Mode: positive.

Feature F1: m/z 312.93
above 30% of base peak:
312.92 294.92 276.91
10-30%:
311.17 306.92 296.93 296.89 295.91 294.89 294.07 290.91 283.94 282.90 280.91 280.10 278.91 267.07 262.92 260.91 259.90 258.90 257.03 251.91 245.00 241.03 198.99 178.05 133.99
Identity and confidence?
Reads as inorganic or metal-containing ion. Confidence 0.65. tR 19.8 min.

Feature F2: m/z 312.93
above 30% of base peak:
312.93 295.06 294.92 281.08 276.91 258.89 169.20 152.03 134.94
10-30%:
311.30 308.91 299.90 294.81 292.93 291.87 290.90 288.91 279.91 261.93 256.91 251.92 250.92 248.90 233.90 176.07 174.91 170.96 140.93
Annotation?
Reads as inorganic or metal-containing ion. Confidence 0.65. tR 19.9 min.

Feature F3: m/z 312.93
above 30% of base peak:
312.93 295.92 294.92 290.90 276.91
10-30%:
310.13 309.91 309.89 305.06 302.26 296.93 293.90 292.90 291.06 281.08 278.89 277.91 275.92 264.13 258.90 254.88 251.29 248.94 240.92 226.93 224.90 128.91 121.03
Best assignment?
Reads as inorganic or metal-containing ion. Confidence 0.65. tR 20.3 min.

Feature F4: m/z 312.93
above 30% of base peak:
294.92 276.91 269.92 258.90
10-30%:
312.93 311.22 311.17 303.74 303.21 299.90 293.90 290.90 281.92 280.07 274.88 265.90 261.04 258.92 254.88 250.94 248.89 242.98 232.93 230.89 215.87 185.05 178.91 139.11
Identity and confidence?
Reads as inorganic or metal-containing ion. Confidence 0.65. tR 20.3 min.

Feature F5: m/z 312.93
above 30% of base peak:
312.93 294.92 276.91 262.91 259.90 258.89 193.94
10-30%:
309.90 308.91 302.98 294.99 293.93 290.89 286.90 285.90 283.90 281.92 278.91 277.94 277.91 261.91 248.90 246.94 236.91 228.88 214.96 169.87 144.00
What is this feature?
Reads as inorganic or metal-containing ion. Confidence 0.65. tR 20.5 min.

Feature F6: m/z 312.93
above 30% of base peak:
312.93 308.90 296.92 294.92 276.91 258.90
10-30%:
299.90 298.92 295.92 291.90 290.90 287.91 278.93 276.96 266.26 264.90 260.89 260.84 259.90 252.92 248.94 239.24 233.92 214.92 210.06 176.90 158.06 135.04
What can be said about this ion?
Reads as inorganic or metal-containing ion. Confidence 0.65. tR 20.6 min.

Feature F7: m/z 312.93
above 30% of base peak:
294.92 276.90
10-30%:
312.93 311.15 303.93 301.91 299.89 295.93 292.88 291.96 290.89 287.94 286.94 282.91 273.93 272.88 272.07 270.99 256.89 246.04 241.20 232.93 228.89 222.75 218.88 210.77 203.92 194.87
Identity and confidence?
Reads as inorganic or metal-containing ion. Confidence 0.65. tR 20.7 min.

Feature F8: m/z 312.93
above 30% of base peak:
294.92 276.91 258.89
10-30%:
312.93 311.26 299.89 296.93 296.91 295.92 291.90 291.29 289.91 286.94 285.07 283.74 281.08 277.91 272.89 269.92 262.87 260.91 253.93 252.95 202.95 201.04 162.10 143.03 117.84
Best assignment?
Reads as inorganic or metal-containing ion. Confidence 0.65. tR 20.9 min.

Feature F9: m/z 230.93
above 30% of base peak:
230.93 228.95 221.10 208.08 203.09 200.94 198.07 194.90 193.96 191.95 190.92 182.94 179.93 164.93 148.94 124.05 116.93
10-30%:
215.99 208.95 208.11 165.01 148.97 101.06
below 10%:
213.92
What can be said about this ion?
Reads as inorganic or metal-containing ion. Confidence 0.65. tR 21.0 min.

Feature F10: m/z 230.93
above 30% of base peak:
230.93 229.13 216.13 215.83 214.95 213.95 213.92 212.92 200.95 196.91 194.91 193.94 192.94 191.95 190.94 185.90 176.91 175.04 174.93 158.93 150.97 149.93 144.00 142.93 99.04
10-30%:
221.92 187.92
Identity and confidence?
Reads as inorganic or metal-containing ion. Confidence 0.65. tR 21.2 min.

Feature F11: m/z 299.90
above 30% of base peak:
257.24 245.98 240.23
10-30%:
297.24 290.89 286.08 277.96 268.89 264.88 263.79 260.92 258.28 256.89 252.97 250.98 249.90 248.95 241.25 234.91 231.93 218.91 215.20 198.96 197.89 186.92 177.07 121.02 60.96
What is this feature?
Reads as inorganic or metal-containing ion. Confidence 0.65. tR 21.3 min.

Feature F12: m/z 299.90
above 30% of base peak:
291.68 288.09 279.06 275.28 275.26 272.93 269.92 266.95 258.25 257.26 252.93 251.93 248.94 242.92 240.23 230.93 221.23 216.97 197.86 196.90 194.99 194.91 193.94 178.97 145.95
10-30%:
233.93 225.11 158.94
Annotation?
Reads as inorganic or metal-containing ion. Confidence 0.65. tR 21.8 min.

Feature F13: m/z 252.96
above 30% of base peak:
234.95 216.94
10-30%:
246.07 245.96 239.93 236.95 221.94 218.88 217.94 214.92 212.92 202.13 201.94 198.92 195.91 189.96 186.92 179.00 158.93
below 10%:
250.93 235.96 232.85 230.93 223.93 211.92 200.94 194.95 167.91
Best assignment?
Reads as inorganic or metal-containing ion. Confidence 0.65. tR 23.0 min.

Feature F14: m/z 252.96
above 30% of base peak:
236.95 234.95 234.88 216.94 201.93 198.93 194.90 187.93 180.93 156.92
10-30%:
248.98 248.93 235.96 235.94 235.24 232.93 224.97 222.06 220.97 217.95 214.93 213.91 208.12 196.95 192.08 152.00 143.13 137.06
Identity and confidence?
Reads as inorganic or metal-containing ion. Confidence 0.65. tR 23.3 min.

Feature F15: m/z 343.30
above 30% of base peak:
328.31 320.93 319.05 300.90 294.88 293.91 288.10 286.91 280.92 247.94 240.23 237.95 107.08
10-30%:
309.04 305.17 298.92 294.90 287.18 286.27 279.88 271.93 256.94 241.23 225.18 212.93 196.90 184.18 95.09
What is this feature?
Tentative composition C19H39N2O3+. This scan alone may not settle the call. tR 23.3 min.

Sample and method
Mass spectrometer: maXis
Study design: Mass spectrometry of mouse samples from a maternal immune stimulation model of autism. Samples cover feces, intestine, cecum, brain and serum, plus plant feed and control runs.
Run type: medium control
Dose: 2 mg per 100 uL
Material: plant feed
Dataset: Autism MIA mouse model 20140808
